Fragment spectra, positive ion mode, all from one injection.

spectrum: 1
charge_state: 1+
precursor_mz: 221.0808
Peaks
84.9598 ... 71
85.0286 ... 37 <C4H5O2+>
90.9769 ... 13
97.0286 ... 26 <C5H5O2+>
99.0443 ... 25 <C5H7O2+>
113.9641 ... 13
133.0650 ... 34 <C9H9O+ (loss of C3H4O3)>
138.9592 ... 35
147.0440 ... 33 <C9H7O2+ (loss of C3H6O2)>
156.9696 ... 100
161.0599 ... 65 <C10H9O2+ (loss of C2H4O2)>
163.0385 ... 13 <C9H7O3+ (loss of C3H6O)>
189.0551 ... 46 <C11H9O3+ (loss of CH4O)>
221.0806 ... 86 <precursor>
$$$$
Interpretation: Best ion formula, uncertain: C12H13O4+. Confidence 0.65. RT = 5.8 min

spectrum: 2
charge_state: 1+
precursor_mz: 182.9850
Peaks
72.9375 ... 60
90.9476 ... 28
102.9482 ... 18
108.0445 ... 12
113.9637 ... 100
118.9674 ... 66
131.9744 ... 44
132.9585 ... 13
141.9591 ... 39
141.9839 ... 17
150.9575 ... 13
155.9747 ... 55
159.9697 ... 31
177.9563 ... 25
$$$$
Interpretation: Reads as inorganic or metal-containing ion. Confidence 0.80. RT = 5.8 min

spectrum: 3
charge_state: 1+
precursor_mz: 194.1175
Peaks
58.0655 ... 18 <C3H8N+>
71.9520 ... 5
95.0857 ... 2
107.0491 ... 4 <C7H7O+ (loss of C4H9NO)>
111.9684 ... 13
112.9666 ... 4
112.9786 ... 2
129.9788 ... 6
130.9666 ... 2
130.9890 ... 2
135.0440 ... 56 <C8H7O2+ (loss of C3H9N)>
148.9773 ... 4
167.0701 ... 2
194.1175 ... 100 <precursor>
$$$$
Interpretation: Tentatively (4-carboxyphenyl)methyl-trimethylazanium, C[N+](C)(C)Cc1ccc(C(=O)O)cc1 (C11H16NO2, [M]+). Confidence 0.52. RT = 5.8 min.
Chance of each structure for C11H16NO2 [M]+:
- (4-carboxyphenyl)methyl-trimethylazanium, C[N+](C)(C)Cc1ccc(C(=O)O)cc1, p=52%
- other, p=48%

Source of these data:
Sample origin: Homo sapiens
Acquired on: Q Exactive
Extract: 80% methanol
Material: saliva
Time: 19:00 h
Dataset: SEED - Saliva Dataset
Repository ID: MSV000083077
